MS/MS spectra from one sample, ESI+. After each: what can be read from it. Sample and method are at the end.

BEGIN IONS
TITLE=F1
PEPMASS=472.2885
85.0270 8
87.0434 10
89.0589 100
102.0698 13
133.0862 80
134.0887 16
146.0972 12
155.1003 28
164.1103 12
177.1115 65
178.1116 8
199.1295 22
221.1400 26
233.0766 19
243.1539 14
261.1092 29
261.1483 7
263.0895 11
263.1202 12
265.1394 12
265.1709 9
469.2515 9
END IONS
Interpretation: Ion formula C24H42NO8+; adduct and structure open. This scan alone may not settle the call. It comes off at 194 s.
Peak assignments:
- 221.1400 C13H19NO2+•
- 177.1115 C8H17O4+
- 146.0972 C10H12N+
- 133.0862 C6H13O3+
- 89.0589 C4H9O2+
- 87.0434 C4H7O2+

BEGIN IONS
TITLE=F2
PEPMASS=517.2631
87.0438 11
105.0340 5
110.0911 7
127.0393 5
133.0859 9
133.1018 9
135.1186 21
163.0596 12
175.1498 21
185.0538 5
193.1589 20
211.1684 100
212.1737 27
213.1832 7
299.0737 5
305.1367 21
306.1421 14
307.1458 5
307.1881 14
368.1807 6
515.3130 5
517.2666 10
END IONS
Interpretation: C25H41O11+; most likely C25H40O11 as [M+H]+. No structure assigned. This scan alone may not settle the call. It comes off at 195 s.
Peak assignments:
- 517.2666 C25H41O11+ precursor
- 211.1684 C13H23O2+
- 193.1589 C13H21O+
- 163.0596 C6H11O5+
- 133.1018 C10H13+
- 133.0859 C6H13O3+
- 127.0393 C6H7O3+
- 105.0340 C7H5O+
- 87.0438 C4H7O2+
Possible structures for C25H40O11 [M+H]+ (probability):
- Gusanlungionoside A, CC1=CC(=O)CC(C)(C)C1C=CC(C)OC1OC(CO)C(O)C(O)C1OC1OC(C)C(O)C(O)C1O (0.12)
- Eriojaposide B, CC1=CC(=O)CC(C)(C)C1C=CC(C)OC1OC(COC2OC(C)C(O)C(O)C2O)C(O)C(O)C1O (0.11)
- something else (0.77)

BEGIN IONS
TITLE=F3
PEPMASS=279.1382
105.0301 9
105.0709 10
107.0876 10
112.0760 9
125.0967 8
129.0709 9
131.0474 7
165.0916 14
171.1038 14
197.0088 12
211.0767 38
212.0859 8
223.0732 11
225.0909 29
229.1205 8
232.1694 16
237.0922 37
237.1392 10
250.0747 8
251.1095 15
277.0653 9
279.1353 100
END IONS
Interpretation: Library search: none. No confident formula. Precursor loses C3H6 to 237.0922, C5H8 to 211.0767. By mass alone: 125.0967 C8H13O+, 112.0760 C6H10NO+. It comes off at 196 s.

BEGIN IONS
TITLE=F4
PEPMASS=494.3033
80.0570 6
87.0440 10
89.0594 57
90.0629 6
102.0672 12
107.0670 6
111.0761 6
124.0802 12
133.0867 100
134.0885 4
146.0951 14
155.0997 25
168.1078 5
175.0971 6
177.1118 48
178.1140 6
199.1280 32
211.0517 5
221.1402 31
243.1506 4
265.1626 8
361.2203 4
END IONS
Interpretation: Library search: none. No confident formula. By mass alone: 133.0867 C6H13O3+, 89.0594 C4H9O2+, 87.0440 C4H7O2+. It comes off at 197 s.

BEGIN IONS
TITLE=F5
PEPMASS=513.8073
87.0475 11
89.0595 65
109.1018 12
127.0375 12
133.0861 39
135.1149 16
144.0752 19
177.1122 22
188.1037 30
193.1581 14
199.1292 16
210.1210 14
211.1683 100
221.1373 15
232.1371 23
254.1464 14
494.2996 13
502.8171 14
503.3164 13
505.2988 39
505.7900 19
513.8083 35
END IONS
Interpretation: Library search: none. No confident formula. By mass alone: 133.0861 C6H13O3+, 109.1018 C8H13+, 89.0595 C4H9O2+. It comes off at 197 s.

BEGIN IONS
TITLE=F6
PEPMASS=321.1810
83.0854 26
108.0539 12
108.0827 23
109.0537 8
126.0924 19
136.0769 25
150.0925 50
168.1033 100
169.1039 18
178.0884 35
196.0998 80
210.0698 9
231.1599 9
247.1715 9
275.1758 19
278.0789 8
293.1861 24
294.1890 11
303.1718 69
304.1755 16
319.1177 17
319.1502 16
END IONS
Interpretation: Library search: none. No confident formula. Precursor loses H2O to 303.1718, CO to 293.1861, CH2O2 to 275.1758. By mass alone: 83.0854 C6H11+. It comes off at 199 s.

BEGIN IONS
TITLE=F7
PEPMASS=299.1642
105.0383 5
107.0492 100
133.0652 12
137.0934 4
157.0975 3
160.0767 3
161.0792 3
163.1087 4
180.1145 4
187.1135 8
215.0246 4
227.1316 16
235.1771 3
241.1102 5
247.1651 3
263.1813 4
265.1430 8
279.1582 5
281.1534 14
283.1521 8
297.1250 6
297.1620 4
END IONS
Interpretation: C19H23O3+; most likely C19H22O3 as [M+H]+. No structure assigned. It comes off at 200 s.
Peak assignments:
- 281.1534 C19H21O2+ loss of H2O
- 133.0652 C9H9O+
- 107.0492 C7H7O+

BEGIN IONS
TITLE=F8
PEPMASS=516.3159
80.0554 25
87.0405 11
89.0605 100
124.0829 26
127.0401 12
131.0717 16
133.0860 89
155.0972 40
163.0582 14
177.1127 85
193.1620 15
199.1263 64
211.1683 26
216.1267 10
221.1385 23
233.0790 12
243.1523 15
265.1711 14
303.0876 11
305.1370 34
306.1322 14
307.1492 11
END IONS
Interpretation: Best ion formula, uncertain: C26H46NO9+. This scan alone may not settle the call. It comes off at 200 s.

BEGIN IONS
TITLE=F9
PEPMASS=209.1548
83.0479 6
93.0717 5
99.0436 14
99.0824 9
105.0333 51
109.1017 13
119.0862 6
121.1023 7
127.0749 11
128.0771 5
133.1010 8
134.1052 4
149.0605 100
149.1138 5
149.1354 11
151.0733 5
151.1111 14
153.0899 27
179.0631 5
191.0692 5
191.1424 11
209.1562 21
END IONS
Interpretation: Ion formula C13H21O2+; adduct and structure open. This scan alone may not settle the call. It comes off at 201 s.

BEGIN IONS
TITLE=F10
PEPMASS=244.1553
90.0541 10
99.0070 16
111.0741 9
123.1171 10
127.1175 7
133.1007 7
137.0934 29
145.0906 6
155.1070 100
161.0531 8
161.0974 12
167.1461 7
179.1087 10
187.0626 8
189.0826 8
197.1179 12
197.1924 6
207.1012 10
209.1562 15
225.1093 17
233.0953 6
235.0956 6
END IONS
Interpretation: Ion formula C12H22NO4+; adduct and structure open. This scan alone may not settle the call. It comes off at 202 s.
Peak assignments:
- 197.1179 C11H17O3+ loss of CH5NO
- 155.1070 C9H15O2+ loss of C3H7NO2
- 133.1007 C10H13+
- 123.1171 C9H15+
- 99.0070 C4H3O3+
- 90.0541 C3H8NO2+

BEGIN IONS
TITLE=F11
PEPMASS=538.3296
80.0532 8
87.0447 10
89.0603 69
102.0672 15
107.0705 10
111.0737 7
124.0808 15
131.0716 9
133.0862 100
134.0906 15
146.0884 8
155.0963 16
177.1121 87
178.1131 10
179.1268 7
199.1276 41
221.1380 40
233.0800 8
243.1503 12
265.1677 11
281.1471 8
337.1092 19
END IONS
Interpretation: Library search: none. No confident formula. By mass alone: 133.0862 C6H13O3+, 107.0705 C4H11O3+, 89.0603 C4H9O2+, 87.0447 C4H7O2+. It comes off at 202 s.

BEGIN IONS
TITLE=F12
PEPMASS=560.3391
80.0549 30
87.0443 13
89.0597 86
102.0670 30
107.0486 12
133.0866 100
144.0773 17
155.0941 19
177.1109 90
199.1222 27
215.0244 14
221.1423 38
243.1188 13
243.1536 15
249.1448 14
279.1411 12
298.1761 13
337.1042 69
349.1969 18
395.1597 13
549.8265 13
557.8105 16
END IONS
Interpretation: Best ion formula, uncertain: C28H50NO10+. This scan alone may not settle the call. It comes off at 203 s.

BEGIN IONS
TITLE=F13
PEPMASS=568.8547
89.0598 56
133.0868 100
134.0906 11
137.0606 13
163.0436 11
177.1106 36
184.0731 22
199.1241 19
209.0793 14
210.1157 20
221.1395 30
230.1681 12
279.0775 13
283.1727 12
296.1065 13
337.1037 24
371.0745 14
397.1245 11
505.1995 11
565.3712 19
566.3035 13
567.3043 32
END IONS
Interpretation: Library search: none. No confident formula. By mass alone: 137.0606 C8H9O2+, 133.0868 C6H13O3+, 89.0598 C4H9O2+. It comes off at 205 s.

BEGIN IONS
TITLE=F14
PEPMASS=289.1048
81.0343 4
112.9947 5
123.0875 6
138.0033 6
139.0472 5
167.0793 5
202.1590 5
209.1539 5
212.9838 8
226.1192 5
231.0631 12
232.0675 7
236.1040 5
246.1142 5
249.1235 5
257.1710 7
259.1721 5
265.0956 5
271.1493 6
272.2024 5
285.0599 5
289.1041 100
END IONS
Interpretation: Best ion formula, uncertain: C14H18NaO5+. It comes off at 205 s.

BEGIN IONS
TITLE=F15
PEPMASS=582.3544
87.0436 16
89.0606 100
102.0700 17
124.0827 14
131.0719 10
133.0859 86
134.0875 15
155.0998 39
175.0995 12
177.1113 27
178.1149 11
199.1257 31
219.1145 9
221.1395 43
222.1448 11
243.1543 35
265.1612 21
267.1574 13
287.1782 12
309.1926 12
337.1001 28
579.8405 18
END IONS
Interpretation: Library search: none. No confident formula. By mass alone: 89.0606 C4H9O2+, 87.0436 C4H7O2+. It comes off at 206 s.

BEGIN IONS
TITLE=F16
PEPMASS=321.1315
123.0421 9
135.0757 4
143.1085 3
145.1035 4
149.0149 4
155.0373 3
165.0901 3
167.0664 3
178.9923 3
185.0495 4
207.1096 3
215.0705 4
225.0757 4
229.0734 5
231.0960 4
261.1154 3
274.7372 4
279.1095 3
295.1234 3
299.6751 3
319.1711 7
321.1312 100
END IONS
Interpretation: Best ion formula, uncertain: C15H22NaO6+. This scan alone may not settle the call. It comes off at 206 s.

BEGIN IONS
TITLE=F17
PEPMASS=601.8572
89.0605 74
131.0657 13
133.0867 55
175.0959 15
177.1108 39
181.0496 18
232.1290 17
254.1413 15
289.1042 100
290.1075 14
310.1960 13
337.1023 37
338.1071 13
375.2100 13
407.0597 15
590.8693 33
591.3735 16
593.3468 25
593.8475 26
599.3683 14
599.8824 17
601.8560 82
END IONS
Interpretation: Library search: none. No confident formula. By mass alone: 133.0867 C6H13O3+, 89.0605 C4H9O2+. It comes off at 206 s.

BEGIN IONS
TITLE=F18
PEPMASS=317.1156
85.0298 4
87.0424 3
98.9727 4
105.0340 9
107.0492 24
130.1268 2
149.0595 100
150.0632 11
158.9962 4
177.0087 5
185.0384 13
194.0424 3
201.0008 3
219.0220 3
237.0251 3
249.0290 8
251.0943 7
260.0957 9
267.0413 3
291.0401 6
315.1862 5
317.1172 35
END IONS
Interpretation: C15H22ClO5+; most likely C15H21ClO5 as [M+H]+. No structure assigned. This scan alone may not settle the call. It comes off at 207 s.
Peak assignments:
- 317.1172 C15H22ClO5+ precursor
- 149.0595 C9H9O2+
- 107.0492 C7H7O+
- 105.0340 C7H5O+
Possible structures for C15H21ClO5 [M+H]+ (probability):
- 2-[2-[2-(2-chloroethoxy)ethoxy]ethoxy]ethyl benzoate, O=C(OCCOCCOCCOCCCl)c1ccccc1 (in silico) (0.10)
- something else (0.90)

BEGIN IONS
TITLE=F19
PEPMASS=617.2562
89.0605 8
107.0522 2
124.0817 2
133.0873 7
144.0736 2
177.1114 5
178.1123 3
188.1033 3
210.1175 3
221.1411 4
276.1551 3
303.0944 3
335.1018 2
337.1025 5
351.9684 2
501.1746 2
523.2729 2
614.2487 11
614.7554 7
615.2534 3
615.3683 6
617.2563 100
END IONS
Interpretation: Best ion formula, uncertain: C30H42NaO12+. This scan alone may not settle the call. It comes off at 208 s.

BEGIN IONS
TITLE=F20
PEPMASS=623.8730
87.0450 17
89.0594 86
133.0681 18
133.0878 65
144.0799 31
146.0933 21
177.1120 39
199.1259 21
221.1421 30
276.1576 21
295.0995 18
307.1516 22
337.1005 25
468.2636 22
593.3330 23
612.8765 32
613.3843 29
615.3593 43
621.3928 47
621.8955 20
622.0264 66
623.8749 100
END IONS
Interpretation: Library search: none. No confident formula. By mass alone: 144.0799 C10H10N+, 89.0594 C4H9O2+, 87.0450 C4H7O2+. It comes off at 209 s.

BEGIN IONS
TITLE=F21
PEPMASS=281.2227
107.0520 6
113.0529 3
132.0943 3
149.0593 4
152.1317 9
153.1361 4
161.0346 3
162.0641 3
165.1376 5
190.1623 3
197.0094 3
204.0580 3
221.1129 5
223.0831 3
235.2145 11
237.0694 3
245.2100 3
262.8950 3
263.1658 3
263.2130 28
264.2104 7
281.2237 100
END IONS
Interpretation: Best ion formula, uncertain: C16H29N2O2+. It comes off at 210 s.

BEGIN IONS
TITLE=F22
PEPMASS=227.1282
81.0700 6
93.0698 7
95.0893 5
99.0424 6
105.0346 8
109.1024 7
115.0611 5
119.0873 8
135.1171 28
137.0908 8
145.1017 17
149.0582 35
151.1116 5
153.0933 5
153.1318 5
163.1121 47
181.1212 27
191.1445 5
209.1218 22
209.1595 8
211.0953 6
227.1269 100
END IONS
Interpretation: Ion formula C12H19O4+; adduct and structure open. This scan alone may not settle the call. It comes off at 211 s.

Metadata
Species: Homo sapiens
MS platform: maXis
Material: feces
Study: Danone fermentation study
Keywords: fecal, fermentation, fermented foods
Repository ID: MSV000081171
